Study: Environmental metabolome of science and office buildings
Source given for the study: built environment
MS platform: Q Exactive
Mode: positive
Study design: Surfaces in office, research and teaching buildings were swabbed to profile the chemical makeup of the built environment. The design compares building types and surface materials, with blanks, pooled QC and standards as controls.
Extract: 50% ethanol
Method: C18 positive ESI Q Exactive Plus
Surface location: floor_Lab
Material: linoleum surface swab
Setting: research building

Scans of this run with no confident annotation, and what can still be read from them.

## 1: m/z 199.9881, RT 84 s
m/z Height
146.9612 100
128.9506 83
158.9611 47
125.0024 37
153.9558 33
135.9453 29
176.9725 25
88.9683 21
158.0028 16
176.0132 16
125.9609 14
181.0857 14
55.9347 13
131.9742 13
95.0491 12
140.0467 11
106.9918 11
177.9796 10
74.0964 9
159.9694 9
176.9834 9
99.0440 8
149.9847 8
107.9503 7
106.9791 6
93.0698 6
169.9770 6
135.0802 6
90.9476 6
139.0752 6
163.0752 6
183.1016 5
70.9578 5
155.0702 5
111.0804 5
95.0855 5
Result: Reads as iron adduct ion (FeC5H8N2O3+).

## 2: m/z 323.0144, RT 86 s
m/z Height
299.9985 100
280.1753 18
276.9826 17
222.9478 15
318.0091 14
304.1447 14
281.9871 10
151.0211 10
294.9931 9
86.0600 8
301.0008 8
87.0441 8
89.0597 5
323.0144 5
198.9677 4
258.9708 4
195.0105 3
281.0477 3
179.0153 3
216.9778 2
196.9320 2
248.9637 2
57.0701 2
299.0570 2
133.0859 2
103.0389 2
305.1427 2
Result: Fragments with one fitting formula: 89.0597 C4H9O2+, 87.0441 C4H7O2+, 86.0600 C4H8NO+.

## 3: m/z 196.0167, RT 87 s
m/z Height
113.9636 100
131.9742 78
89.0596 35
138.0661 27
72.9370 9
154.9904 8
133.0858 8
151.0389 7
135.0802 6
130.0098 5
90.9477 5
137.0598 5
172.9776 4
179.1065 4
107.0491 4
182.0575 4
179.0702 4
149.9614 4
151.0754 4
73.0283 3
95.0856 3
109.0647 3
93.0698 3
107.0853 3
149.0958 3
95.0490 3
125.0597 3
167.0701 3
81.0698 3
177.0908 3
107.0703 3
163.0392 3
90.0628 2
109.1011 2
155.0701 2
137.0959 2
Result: Reads as iron adduct ion (FeC6H10N3O+).
